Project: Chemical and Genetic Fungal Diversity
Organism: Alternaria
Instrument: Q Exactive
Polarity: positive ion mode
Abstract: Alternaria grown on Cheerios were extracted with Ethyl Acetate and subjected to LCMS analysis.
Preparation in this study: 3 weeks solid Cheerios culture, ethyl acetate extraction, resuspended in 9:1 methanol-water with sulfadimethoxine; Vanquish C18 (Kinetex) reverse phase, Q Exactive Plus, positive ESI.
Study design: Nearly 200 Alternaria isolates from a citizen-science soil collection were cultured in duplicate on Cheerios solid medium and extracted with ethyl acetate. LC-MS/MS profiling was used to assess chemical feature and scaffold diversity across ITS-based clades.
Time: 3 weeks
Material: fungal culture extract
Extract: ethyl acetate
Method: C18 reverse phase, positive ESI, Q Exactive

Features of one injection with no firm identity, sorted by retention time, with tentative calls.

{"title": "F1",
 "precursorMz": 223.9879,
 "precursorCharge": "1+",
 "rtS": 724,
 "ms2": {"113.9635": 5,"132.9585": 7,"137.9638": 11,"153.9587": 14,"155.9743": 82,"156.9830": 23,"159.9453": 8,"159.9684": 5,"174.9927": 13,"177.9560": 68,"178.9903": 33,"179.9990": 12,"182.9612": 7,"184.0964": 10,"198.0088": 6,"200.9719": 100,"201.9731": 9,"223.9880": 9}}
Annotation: Reads as inorganic or metal-containing ion. (p = 0.80)

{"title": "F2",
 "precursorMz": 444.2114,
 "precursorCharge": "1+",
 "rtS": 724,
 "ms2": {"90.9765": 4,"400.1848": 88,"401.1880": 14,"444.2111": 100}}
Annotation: Ranked ion formulas (unconfirmed): C23H30N3O6+ 0.18.

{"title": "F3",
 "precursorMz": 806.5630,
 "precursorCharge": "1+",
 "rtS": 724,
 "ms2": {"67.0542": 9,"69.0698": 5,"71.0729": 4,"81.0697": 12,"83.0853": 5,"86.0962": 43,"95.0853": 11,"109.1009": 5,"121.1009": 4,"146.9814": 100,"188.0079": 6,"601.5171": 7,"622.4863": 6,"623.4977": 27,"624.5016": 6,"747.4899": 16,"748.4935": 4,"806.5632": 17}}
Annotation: Ion C44H82NNaO8P+, likely [M+Na]+ of C44H82NO8P; structure open. Class: Glycerophospholipids. (p = 0.84).
Fragment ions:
  806.5632 = C44H82NNaO8P+ (precursor)
  747.4899 = C41H73NaO8P+ (C3H9N lost)
  188.0079 = C4H8NNaO4P+
  146.9814 = C2H5NaO4P+
  109.1009 = C8H13+
  95.0853 = C7H11+
  86.0962 = C5H12N+
  83.0853 = C6H11+
  81.0697 = C6H9+
  69.0698 = C5H9+
  67.0542 = C5H7+

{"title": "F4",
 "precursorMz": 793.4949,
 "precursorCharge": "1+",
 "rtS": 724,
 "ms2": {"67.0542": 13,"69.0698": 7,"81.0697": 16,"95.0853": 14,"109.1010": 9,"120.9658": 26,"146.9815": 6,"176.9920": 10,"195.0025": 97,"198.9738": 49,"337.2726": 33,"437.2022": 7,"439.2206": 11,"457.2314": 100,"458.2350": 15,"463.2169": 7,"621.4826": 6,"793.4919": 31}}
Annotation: Fragments with one fitting formula: 109.1010 C8H13+, 95.0853 C7H11+, 81.0697 C6H9+, 69.0698 C5H9+, 67.0542 C5H7+.

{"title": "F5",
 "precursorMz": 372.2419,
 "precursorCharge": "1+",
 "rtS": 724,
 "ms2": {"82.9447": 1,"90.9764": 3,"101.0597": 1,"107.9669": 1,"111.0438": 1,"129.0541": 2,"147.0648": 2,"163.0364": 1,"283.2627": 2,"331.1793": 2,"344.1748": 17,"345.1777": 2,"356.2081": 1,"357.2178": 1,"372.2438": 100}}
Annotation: Fragments with one fitting formula: 147.0648 C6H11O4+, 129.0541 C6H9O3+, 111.0438 C6H7O2+, 101.0597 C5H9O2+.

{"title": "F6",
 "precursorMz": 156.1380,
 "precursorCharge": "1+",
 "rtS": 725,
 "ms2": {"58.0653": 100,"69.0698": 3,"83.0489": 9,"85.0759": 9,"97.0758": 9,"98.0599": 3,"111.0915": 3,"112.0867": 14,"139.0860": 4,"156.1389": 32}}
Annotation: Tentatively Triacetonamine, CC1(C)CC(=O)CC(C)(C)N1 (C9H17NO, [M+H]+). (p = 0.61).
Fragment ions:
  156.1389 = C9H18NO+ (precursor)
  83.0489 = C5H7O+ (C4H11N lost)
  58.0653 = C3H8N+ (C6H10O lost)
Candidates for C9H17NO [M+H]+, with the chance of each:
  Triacetonamine, CC1(C)CC(=O)CC(C)(C)N1 (61%)
  3-amino-3,5,5-trimethylcyclohexan-1-one, CC1(C)CC(=O)CC(C)(N)C1 (6%)
  6-amino-2,6-dimethylhept-2-en-4-one, CC(C)=CC(=O)CC(C)(C)N (4%)
  not listed (29%)

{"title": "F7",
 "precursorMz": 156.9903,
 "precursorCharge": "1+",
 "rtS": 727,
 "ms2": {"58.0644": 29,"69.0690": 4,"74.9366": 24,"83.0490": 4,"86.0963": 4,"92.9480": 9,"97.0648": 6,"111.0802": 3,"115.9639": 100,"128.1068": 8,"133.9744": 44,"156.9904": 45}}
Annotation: Likely nickel adduct ion: NiC4H7N2O+. (p = 0.62)

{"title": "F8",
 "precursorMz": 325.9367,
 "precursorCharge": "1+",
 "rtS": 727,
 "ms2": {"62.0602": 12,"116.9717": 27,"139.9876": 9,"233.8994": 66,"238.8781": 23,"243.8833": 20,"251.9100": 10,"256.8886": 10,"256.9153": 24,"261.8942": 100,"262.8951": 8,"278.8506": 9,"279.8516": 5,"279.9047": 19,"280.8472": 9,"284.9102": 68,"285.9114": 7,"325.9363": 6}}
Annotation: Reads as inorganic or metal-containing ion. (p = 0.80)

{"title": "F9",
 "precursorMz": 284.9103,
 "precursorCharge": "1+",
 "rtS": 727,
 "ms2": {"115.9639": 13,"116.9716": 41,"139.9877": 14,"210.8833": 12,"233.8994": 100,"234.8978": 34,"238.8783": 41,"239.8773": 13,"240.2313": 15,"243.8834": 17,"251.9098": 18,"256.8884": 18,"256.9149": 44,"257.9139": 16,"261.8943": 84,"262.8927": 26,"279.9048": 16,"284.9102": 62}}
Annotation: Reads as inorganic or metal-containing ion. (p = 0.80)

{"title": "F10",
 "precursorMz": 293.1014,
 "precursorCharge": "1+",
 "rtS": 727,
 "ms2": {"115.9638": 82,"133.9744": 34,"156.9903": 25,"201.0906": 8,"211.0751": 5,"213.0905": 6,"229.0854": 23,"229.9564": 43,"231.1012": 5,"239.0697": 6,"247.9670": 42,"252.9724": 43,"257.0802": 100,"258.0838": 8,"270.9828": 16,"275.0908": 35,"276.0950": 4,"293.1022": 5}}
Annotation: [M+H]+ of C15H16O6; probably Altenuene, COc1cc(O)c2c(c1)C1=CC(O)C(O)CC1(C)OC2=O or a near isomer. Some main peaks are unassigned, so the spectrum may be mixed.

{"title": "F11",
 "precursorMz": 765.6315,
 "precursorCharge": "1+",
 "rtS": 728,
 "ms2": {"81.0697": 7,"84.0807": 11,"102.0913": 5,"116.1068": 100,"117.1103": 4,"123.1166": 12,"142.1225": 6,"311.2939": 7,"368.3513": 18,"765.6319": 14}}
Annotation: Fragments with one fitting formula: 142.1225 C8H16NO+, 123.1166 C9H15+, 116.1068 C6H14NO+, 84.0807 C5H10N+, 81.0697 C6H9+.

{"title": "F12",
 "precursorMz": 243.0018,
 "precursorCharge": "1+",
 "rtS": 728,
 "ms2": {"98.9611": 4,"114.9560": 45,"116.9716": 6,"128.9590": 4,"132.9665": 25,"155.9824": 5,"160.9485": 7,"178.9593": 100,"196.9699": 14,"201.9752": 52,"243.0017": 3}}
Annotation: Reads as inorganic or metal-containing ion. (p = 0.80)

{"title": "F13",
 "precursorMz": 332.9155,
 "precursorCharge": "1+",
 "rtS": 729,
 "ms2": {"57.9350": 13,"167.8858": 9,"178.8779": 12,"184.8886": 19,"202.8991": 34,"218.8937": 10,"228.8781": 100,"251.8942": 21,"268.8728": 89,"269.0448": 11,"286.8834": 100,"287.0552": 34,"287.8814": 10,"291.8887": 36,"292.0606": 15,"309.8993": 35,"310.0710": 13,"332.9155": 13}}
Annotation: Reads as inorganic or metal-containing ion. (p = 0.80)

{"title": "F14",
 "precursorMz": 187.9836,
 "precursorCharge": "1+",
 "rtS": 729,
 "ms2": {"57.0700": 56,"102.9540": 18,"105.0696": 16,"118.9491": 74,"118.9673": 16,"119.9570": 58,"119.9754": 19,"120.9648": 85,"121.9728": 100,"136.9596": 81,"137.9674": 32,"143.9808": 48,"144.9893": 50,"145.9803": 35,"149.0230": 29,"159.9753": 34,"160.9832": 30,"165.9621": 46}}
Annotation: Reads as inorganic or metal-containing ion. (p = 0.80)

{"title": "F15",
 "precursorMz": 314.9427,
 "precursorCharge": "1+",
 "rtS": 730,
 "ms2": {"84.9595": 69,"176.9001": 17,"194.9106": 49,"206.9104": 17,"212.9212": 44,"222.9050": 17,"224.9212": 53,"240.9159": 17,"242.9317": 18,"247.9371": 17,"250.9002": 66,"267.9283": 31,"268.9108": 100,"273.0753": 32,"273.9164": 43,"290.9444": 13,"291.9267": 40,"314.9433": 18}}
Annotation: Reads as inorganic or metal-containing ion. (p = 0.80)

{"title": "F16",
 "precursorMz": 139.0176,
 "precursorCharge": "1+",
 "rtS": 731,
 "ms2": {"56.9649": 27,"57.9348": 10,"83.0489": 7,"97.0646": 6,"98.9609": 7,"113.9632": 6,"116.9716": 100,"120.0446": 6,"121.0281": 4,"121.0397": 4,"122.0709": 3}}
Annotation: Reads as inorganic or metal-containing ion. (p = 0.80)

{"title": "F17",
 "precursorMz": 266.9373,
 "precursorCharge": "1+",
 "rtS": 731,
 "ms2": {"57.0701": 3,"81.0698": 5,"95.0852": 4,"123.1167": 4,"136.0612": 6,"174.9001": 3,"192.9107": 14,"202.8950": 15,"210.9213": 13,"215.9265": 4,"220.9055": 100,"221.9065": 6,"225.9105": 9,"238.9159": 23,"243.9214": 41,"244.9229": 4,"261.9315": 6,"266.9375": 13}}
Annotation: Reads as inorganic or metal-containing ion. (p = 0.80)

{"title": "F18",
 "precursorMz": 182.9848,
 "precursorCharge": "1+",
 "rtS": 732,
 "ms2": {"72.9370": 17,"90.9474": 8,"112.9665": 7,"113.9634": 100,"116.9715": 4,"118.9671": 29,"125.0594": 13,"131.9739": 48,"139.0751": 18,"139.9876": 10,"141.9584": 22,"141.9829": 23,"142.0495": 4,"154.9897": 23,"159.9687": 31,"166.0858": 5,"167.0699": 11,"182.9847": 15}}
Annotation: Reads as inorganic or metal-containing ion. (p = 0.80)

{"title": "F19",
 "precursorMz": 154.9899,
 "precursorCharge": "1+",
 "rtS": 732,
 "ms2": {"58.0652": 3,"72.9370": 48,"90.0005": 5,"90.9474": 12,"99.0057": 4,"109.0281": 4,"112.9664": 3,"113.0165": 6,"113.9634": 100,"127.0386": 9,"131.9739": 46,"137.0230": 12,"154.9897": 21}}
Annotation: Reads as inorganic or metal-containing ion. (p = 0.80)

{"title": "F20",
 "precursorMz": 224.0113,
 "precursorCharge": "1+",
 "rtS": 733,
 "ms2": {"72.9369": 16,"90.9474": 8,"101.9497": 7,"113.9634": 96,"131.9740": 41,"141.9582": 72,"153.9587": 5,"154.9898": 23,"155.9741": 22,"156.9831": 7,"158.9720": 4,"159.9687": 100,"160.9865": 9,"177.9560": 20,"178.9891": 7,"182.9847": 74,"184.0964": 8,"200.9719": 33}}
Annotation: Reads as inorganic or metal-containing ion. (p = 0.80)

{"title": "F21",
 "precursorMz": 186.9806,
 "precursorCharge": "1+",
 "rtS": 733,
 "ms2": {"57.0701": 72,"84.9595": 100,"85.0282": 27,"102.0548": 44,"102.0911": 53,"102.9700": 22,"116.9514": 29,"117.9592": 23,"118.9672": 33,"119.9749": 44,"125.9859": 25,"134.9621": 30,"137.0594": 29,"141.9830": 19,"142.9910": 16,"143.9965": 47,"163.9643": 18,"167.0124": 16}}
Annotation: Likely calcium adduct ion: CaC7H3N2O2+. (p = 0.80)

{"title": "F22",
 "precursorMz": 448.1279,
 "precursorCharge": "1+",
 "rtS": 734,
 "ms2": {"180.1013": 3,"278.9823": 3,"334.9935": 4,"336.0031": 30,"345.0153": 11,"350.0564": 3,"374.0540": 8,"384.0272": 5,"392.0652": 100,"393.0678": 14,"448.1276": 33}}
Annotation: Losses from the precursor: C4H8 to 392.0652.

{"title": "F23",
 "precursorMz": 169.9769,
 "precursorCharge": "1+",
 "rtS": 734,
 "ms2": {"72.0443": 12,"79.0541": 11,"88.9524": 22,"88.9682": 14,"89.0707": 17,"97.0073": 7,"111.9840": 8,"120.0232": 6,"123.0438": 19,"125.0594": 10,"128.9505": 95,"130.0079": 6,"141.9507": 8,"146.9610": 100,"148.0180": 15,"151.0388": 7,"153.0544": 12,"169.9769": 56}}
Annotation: Reads as inorganic or metal-containing ion. A better scan would help confirm this. (p = 0.78)

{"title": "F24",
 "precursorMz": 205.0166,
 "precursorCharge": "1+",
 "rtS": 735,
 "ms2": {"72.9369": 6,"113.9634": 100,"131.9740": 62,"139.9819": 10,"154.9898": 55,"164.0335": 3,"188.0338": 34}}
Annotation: Likely iron adduct ion: FeC7H9N4+. (p = 0.73)

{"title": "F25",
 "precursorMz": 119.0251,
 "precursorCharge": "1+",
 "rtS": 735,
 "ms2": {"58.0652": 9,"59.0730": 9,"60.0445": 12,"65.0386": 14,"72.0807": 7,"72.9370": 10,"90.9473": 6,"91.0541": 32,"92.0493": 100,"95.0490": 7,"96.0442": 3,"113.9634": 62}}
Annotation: No confident match or formula.
